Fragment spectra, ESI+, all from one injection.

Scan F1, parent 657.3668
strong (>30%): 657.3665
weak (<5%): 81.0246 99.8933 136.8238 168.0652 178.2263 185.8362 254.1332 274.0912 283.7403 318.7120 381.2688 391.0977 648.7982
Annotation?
Ion formula probably C28H58NaO15+. This ion alone may not settle the call. Collision energy 25.

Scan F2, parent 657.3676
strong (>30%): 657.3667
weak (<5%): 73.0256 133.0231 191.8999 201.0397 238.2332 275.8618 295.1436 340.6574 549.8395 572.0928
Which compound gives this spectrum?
Composition C28H58NaO15+; not identified further. This ion alone may not settle the call. Collision energy 10.

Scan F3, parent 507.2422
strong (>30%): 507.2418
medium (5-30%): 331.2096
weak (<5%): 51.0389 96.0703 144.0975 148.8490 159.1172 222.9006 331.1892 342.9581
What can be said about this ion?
Precursor loses C6H8O6 to 331.2096. Fragments with one fitting formula: 159.1172 C12H15+. Ranked ion formulas (unconfirmed): C21H40NaO12+ (50% of fragment height). Collision energy 15.

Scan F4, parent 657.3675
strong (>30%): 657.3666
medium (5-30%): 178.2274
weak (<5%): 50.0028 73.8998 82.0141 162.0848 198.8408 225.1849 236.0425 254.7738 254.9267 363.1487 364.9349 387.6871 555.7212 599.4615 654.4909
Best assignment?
Ion formula probably C28H58NaO15+. This ion alone may not settle the call. Collision energy 10.

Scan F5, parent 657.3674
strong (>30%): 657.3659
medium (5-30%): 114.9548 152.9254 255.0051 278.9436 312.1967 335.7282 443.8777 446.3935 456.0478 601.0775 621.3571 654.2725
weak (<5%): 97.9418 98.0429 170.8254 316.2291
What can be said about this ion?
Composition C28H58NaO15+; not identified further. This ion alone may not settle the call. Collision energy 10.

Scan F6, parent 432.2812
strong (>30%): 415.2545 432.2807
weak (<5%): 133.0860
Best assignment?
[M+NH4]+ of C18H38O10, probably Nonaethylene glycol, OCCOCCOCCOCCOCCOCCOCCOCCOCCO. Likely class: Organooxygen compounds. This scan alone may not settle the call. Estimated probability 0.71. Collision energy 10.
Possible structures for C18H38O10 [M+NH4]+ (probability): Nonaethylene glycol, OCCOCCOCCOCCOCCOCCOCCOCCOCCO (0.71); something else (0.29)
Fragment ions: 133.0860: C6H13O3+ (piece *CCOCCOCCO); 415.2545: C18H39O10+ loss of NH3; 432.2807: precursor

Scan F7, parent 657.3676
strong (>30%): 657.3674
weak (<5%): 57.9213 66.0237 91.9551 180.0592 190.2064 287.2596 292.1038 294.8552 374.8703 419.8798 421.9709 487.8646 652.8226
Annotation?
Composition C28H58NaO15+; not identified further. This ion alone may not settle the call. Collision energy 10.

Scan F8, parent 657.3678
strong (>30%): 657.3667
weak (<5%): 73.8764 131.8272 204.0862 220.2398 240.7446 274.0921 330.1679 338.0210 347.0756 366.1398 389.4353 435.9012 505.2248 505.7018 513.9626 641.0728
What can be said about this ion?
Composition C28H58NaO15+; not identified further. This ion alone may not settle the call. Collision energy 15.

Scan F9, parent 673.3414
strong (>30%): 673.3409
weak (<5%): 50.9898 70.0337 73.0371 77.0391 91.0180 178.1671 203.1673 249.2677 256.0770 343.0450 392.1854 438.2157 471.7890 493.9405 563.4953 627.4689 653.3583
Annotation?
Composition C28H58KO15+; not identified further. This ion alone may not settle the call. Collision energy 10.

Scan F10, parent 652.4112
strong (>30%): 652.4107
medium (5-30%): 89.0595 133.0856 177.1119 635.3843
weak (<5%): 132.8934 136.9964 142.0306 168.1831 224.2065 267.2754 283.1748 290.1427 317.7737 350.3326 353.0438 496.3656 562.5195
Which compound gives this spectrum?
[M+NH4]+ of C28H58O15, probably HO-PEG14-OH, OCCOCCOCCOCCOCCOCCOCCOCCOCCOCCOCCOCCOCCOCCO. This scan alone may not settle the call. Estimated probability 0.78. Collision energy 10.
Possible structures for C28H58O15 [M+NH4]+ (probability): HO-PEG14-OH, OCCOCCOCCOCCOCCOCCOCCOCCOCCOCCOCCOCCOCCOCCO (0.78); something else (0.22)
Fragment ions: 89.0595: C4H9O2+ (piece *CCOCCO); 133.0856: C6H13O3+ (piece *CCOCCOCCO); 177.1119: C8H17O4+ (piece *CCOCCOCCOCCO); 283.1748: C12H27O7+ (piece *OCCOCCOCCOCCOCCOCCO); 635.3843: C28H59O15+ loss of NH3; 652.4107: precursor

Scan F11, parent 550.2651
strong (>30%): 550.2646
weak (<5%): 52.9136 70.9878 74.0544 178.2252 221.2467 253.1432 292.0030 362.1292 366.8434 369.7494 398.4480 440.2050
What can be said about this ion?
Ion formula probably C28H40NO10+. This scan alone may not settle the call. Collision energy 15.

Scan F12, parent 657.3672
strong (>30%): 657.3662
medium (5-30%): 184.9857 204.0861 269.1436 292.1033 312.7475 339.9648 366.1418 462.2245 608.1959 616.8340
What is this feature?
Composition C28H58NaO15+; not identified further. This ion alone may not settle the call. Collision energy 15.

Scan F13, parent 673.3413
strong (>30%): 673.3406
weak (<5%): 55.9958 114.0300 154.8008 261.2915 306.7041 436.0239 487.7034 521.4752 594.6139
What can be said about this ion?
Composition C28H58KO15+; not identified further. This ion alone may not settle the call. Collision energy 15.

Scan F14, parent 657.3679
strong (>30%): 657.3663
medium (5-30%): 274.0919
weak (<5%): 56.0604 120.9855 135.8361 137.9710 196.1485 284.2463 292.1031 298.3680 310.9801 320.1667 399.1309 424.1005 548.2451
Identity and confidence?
Composition C28H58NaO15+; not identified further. This ion alone may not settle the call. Collision energy 15.

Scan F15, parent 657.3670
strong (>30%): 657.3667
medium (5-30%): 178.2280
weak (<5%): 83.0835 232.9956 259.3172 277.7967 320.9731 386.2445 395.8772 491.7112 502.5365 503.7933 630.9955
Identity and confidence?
Ion formula probably C28H58NaO15+. This ion alone may not settle the call. Collision energy 10.

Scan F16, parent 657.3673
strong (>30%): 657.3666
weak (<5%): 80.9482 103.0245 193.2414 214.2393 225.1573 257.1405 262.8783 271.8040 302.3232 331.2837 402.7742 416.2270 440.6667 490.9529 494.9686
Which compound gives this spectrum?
Composition C28H58NaO15+; not identified further. This ion alone may not settle the call. Collision energy 25.

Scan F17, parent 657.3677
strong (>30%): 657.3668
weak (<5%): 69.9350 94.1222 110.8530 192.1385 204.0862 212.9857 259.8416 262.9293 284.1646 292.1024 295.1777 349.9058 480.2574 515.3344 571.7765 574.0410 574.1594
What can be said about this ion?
Composition C28H58NaO15+; not identified further. This ion alone may not settle the call. Collision energy 15.

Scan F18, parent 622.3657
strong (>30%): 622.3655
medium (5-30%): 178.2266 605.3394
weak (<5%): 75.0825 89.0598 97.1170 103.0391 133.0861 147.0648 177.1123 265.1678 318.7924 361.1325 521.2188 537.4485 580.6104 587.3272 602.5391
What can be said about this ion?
Precursor loses NH3 to 605.3394. Fragments with one fitting formula: 133.0861 C6H13O3+, 103.0391 C4H7O3+, 89.0598 C4H9O2+. Commonly read as 133.0861 (polyethylene glycol unit), though other structures fit. Collision energy 10.

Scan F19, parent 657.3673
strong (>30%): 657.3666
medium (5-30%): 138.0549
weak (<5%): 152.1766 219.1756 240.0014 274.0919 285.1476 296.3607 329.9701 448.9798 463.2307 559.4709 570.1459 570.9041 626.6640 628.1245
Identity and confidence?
Composition C28H58NaO15+; not identified further. This ion alone may not settle the call. Collision energy 25.

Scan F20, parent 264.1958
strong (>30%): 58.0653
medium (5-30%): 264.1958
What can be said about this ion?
[M+H]+ of C16H25NO2; a weak lead is Tramadol, COc1cccc(C2(O)CCCCC2CN(C)C)c1 or something close to it. This scan alone may not settle the call. Estimated probability 0.58. Collision energy 20.
Possible structures for C16H25NO2 [M+H]+ (probability): Tramadol, COc1cccc(C2(O)CCCCC2CN(C)C)c1 (0.39); CC1CCCC(CN(C)C)C1(O)c1cccc(O)c1 (0.13); Desvenlafaxine, CN(C)CC(c1ccc(O)cc1)C1(O)CCCCC1 (0.11); CC1CCC(CN(C)C)C(O)(c2cccc(O)c2)C1 (0.04); something else (0.33)
Fragment ions: 58.0653: C3H8N+; 264.1958: precursor

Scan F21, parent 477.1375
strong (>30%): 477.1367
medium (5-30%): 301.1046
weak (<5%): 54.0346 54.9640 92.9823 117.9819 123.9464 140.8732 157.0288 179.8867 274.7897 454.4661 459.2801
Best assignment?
Composition C21H26NaO11+; not identified further. This scan alone may not settle the call. Estimated probability 0.90. Collision energy 10.
Fragment ions: 92.9823: CHO5+; 301.1046: C15H18NaO5+ loss of C6H8O6; 477.1367: precursor

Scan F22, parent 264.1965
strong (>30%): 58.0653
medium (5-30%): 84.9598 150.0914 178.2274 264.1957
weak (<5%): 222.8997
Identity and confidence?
[M+H]+ of C16H25NO2; a weak lead is Tramadol, COc1cccc(C2(O)CCCCC2CN(C)C)c1 or something close to it. Estimated probability 0.61. Collision energy 20.
Possible structures for C16H25NO2 [M+H]+ (probability): Tramadol, COc1cccc(C2(O)CCCCC2CN(C)C)c1 (0.43); CC1CCCC(CN(C)C)C1(O)c1cccc(O)c1 (0.15); Desvenlafaxine, CN(C)CC(c1ccc(O)cc1)C1(O)CCCCC1 (0.12); CC1CCC(CN(C)C)C(O)(c2cccc(O)c2)C1 (0.04); something else (0.26)
Fragment ions: 58.0653: C3H8N+; 150.0914: C9H12NO+ loss of C7H14O; 264.1957: precursor

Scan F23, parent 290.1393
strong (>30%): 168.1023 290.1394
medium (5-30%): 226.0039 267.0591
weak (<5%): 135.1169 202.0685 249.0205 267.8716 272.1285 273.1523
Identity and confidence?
C16H20NO4+; most likely C16H19NO4 as [M+H]+. No structure assigned. This scan alone may not settle the call. Estimated probability 0.73. Collision energy 20.
Fragment ions: 135.1169: C10H15+ loss of C6H5NO4; 168.1023: C9H14NO2+ loss of C7H6O2; 272.1285: C16H18NO3+ loss of H2O; 290.1394: precursor

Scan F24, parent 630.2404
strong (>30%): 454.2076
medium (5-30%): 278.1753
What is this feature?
Ion formula probably C28H40NO15+. Estimated probability 0.55. Collision energy 10.
Fragment ions: 278.1753: C16H24NO3+; 454.2076: C22H32NO9+ loss of C6H8O6

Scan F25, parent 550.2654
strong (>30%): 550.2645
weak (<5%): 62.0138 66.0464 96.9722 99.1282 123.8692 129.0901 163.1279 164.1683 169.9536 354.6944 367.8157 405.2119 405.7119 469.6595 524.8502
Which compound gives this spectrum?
Ion formula probably C28H40NO10+. This scan alone may not settle the call. Collision energy 10.

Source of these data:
Species named by the depositors: Homo sapiens
Title: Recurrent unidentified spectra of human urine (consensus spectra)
